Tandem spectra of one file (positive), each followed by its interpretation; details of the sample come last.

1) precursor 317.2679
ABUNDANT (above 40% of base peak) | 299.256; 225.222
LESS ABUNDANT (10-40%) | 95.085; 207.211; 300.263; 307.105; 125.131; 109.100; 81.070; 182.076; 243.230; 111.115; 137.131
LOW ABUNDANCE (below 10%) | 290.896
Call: Likely the lipid MG 15:0 (C18H36O4, [M+H]+). Retention 6.7 min.
Assigned peaks: 81.070 C6H9+; 95.085 C7H11+; 109.100 C8H13+; 111.115 C8H15+; 125.131 C9H17+; 207.211 C15H27+; 225.222 C15H29O+ (C3H8O3 lost); 243.230 C15H31O2+ (C3H6O2 lost); 299.256 C18H35O3+ (H2O lost)

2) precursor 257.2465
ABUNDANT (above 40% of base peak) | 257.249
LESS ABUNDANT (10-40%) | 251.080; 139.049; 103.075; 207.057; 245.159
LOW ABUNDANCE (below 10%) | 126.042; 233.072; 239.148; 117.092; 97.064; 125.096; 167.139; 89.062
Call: The ion is C16H33O2+. This scan alone may not settle the call. Retention 7.6 min.

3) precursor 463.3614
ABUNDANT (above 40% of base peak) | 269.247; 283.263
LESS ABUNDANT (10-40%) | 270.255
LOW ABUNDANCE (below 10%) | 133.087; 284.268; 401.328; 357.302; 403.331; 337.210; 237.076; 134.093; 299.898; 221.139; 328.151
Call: C25H51O7+; most likely C25H50O7 as [M+H]+. No structure assigned. Likely class: Glycerolipids. This scan alone may not settle the call. Retention 7.3 min.
Structure candidates for C25H50O7 [M+H]+, most likely first: CCCCCCCCCCCCCCCC(=O)OCCOCC(O)COCCOCCO (in silico), p=13%; CCCCCCCCCCCCCCCC(=O)OCCOCC(COCCO)OCCO (in silico), p=5%; none of these, p=82%
Assigned peaks: 269.247 C17H33O2+; 283.263 C18H35O2+; 357.302 C21H41O4+; 401.328 C23H45O5+ (C2H6O2 lost)

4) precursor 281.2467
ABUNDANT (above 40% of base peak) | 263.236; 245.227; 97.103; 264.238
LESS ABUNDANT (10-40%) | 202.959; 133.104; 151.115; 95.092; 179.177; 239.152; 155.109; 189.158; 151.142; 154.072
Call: Ion formula probably C18H33O2+. Some main peaks are unassigned, so the spectrum may be mixed. Retention 7.4 min.

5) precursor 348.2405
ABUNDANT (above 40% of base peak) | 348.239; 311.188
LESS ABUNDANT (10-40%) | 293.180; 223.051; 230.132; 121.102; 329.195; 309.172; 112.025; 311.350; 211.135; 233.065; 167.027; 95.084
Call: No confident match or formula. Retention 6.7 min.

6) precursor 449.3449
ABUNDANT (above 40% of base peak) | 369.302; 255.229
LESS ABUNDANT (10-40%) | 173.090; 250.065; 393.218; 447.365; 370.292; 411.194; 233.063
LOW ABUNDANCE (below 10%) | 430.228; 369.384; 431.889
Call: Ion formula probably C24H49O7+. Another ion of the same compound would help confirm this. Some main peaks are unassigned, so the spectrum may be mixed. Retention 7.0 min.

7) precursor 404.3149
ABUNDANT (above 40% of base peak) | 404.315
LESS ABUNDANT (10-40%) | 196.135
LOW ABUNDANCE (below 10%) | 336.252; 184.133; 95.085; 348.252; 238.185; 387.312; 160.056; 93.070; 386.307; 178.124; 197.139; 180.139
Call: Mass differences fit H2O to 386.307, C4H8 to 348.252, C5H8 to 336.252. Ranked ion formulas (unconfirmed): C25H42NO3+ 0.87. Assuming C25H42NO3+: fragment formulas: 386.307 C25H40NO2+, 348.252 C21H34NO3+, 336.252 C20H34NO3+, 196.135 C11H18NO2+, 184.133 C10H18NO2+, 180.139 C11H18NO+, 178.124 C11H16NO+, 95.085 C7H11+, 93.070 C7H9+. Retention 7.3 min.

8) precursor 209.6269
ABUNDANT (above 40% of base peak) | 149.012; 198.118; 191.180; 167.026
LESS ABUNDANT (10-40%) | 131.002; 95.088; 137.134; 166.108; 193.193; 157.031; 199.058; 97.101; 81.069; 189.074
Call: No confident match or formula. Retention 6.5 min.

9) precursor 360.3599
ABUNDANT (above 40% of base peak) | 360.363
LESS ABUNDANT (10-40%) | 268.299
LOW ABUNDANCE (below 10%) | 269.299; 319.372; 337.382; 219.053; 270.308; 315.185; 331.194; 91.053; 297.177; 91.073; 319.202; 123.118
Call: [M]+ of C25H46N; a weak lead is Cetalkonium, CCCCCCCCCCCCCCCC[N+](C)(C)Cc1ccccc1 or something close to it. Retention 6.8 min.
Structure candidates for C25H46N [M]+, most likely first: Cetalkonium, CCCCCCCCCCCCCCCC[N+](C)(C)Cc1ccccc1, p=47%; none of these, p=53%
Assigned peaks: 91.053 C7H7+; 123.118 C9H15+; 268.299 C18H38N+ (C7H8 lost); 360.363 C25H46N+ precursor

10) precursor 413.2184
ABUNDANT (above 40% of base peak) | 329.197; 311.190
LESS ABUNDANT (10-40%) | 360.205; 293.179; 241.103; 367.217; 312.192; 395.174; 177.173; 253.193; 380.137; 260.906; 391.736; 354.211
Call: Ranked ion formulas (unconfirmed): C22H29N4O4+ 0.14. Retention 6.7 min.

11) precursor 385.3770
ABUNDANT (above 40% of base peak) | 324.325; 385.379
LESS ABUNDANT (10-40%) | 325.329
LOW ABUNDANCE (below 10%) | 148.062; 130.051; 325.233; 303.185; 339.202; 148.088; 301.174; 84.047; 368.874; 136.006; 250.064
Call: C23H49N2O2+; most likely C23H48N2O2 as [M+H]+. No structure assigned. This scan alone may not settle the call. Retention 6.5 min.
Structure candidates for C23H48N2O2 [M+H]+, most likely first: N,N-dimethyl-3-(octadecanoylamino)propan-1-amine oxide, CCCCCCCCCCCCCCCCCC(=O)NCCC[N+](C)(C)[O-], p=31%; none of these, p=69%
Assigned peaks: 324.325 C21H42NO+ (C2H7NO lost); 385.379 C23H49N2O2+ precursor

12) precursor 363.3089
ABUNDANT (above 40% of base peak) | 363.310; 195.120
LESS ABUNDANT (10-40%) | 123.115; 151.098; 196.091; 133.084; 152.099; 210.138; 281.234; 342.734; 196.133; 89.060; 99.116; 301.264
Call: Ion formula probably C20H43O5+. Some main peaks are unassigned, so the spectrum may be mixed. Retention 6.7 min.

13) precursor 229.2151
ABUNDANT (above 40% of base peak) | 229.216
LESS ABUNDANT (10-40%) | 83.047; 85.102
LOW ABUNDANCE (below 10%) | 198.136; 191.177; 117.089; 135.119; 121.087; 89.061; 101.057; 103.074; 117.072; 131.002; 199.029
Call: C14H29O2+; most likely C14H28O2 as [M+H]+. No structure assigned. Retention 7.0 min.

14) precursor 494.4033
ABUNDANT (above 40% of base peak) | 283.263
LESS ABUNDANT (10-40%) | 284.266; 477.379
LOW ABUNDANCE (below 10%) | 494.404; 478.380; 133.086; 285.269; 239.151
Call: The ion is C26H56NO7+. Some main peaks are unassigned, so the spectrum may be mixed. Retention 7.6 min.

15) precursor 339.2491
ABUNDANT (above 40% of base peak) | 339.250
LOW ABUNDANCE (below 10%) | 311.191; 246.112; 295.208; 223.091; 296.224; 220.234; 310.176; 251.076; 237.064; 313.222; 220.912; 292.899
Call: The ion is C18H36NaO4+. Another ion of the same compound would help confirm this. Retention 6.7 min.

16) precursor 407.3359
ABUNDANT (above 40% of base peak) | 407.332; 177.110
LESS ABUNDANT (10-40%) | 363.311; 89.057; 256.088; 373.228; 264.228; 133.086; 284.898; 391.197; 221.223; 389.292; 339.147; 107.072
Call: The ion is C22H47O6+. This scan alone may not settle the call. Some main peaks are unassigned, so the spectrum may be mixed. Retention 6.7 min.

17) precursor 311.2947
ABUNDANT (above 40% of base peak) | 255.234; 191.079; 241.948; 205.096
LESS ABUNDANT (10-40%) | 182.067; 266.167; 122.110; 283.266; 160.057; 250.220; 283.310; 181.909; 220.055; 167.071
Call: Ion formula probably C20H39O2+. Retention 6.9 min.

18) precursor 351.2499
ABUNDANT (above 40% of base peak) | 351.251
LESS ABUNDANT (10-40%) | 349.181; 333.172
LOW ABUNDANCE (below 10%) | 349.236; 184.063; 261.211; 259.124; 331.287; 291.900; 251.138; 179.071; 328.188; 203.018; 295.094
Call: The ion is C19H36NaO4+. Another ion of the same compound would help confirm this. Retention 6.7 min.

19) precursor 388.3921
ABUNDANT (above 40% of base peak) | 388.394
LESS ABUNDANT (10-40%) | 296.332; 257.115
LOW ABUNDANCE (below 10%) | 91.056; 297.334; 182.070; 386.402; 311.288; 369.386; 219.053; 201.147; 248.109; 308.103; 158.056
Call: [M]+ of C27H50N; a weak lead is N-Benzyldimethylstearyl ammonium, CCCCCCCCCCCCCCCCCC[N+](C)(C)Cc1ccccc1 or something close to it. Retention 7.5 min.

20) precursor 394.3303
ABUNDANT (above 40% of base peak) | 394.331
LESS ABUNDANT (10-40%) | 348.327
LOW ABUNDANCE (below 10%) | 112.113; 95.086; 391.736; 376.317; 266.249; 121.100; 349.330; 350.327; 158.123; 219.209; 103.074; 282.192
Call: Ion formula probably C24H44NO3+. Retention 6.8 min.
Assigned peaks: 95.086 C7H11+; 103.074 C5H11O2+; 112.113 C7H14N+; 121.100 C9H13+; 219.209 C16H27+; 266.249 C17H32NO+; 348.327 C23H42NO+ (CH2O2 lost); 376.317 C24H42NO2+ (H2O lost); 394.331 C24H44NO3+ precursor

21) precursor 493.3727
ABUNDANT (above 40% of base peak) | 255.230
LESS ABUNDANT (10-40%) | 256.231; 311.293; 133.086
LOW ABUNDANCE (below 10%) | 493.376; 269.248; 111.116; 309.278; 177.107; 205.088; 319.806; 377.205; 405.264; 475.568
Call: [M+H]+ of C26H52O8; a weak lead is CCCCCCCCCCCCCC(=O)OCCOCCOCCOCCOCCOCCO or something close to it. Likely class: Fatty Acyls. This scan alone may not settle the call. Retention 7.0 min.
Structure candidates for C26H52O8 [M+H]+, most likely first: CCCCCCCCCCCCCC(=O)OCCOCCOCCOCCOCCOCCO, p=61%; none of these, p=39%
Assigned peaks: 111.116 C8H15+; 133.086 C6H13O3+; 205.088 C12H13O3+; 255.230 C16H31O2+; 269.248 C17H33O2+; 311.293 C20H39O2+; 493.376 C26H53O8+ precursor

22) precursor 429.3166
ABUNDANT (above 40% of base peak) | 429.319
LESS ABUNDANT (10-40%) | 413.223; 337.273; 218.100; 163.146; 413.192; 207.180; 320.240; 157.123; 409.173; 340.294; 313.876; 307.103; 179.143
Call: Ion formula probably C22H46NaO6+. Another ion of the same compound would help confirm this. Retention 6.7 min.

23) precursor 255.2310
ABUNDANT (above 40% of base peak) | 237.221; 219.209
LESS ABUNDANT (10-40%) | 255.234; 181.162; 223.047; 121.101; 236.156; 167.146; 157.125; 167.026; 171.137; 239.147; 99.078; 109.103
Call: Tentatively the lipid FA 16:1 (C16H30O2, [M+H]+). Retention 7.1 min.
Assigned peaks: 109.103 C8H13+; 121.101 C9H13+; 171.137 C10H19O2+ (C6H12 lost); 219.209 C16H27+ (2 H2O lost); 237.221 C16H29O+ (H2O lost); 255.234 C16H31O2+ precursor

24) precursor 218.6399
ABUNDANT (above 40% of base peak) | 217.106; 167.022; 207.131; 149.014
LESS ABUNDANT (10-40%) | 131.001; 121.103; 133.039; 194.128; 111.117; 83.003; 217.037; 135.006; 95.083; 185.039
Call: No annotation. Retention 7.3 min.

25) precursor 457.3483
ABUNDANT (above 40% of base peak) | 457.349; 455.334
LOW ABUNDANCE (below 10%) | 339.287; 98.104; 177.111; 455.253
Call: Ion formula probably C26H49O6+. This scan alone may not settle the call. Retention 7.3 min.

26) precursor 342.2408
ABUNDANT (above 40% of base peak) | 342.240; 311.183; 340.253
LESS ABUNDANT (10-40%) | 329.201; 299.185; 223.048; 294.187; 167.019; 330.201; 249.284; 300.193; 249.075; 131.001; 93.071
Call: Mass differences fit C3H6 to 300.193. By mass alone: 93.071 C7H9+. Retention 6.7 min.

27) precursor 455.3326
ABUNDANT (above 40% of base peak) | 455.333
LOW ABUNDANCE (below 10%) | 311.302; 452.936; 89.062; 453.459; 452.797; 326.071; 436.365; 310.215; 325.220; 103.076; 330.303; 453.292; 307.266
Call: The ion is C24H48NaO6+. Another ion of the same compound would help confirm this. Retention 7.3 min.

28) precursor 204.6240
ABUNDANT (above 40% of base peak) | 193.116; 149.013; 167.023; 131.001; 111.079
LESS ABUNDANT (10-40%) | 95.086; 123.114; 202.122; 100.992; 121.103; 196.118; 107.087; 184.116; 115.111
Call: No annotation. Retention 6.7 min.

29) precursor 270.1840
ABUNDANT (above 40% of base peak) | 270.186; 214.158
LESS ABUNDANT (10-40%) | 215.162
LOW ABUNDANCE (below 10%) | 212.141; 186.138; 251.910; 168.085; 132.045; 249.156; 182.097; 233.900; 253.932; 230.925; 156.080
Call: C18H24NO+; most likely C18H23NO as [M+H]+. No structure assigned. This scan alone may not settle the call. Retention 6.4 min.
Assigned peaks: 132.045 C8H6NO+; 182.097 C13H12N+ (C5H12O lost); 212.141 C15H18N+ (C3H6O lost); 214.158 C15H20N+ (C3H4O lost); 270.186 C18H24NO+ precursor

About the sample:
Organism or sample type: Homo sapiens
Acquired on: maXis
This injection: extract: ethanol-water 1:1; method: C18 reverse phase, ESI positive, maXis; clinical group: healthy; material: facial skin swab
Data set: Shiseido skin samples
Repository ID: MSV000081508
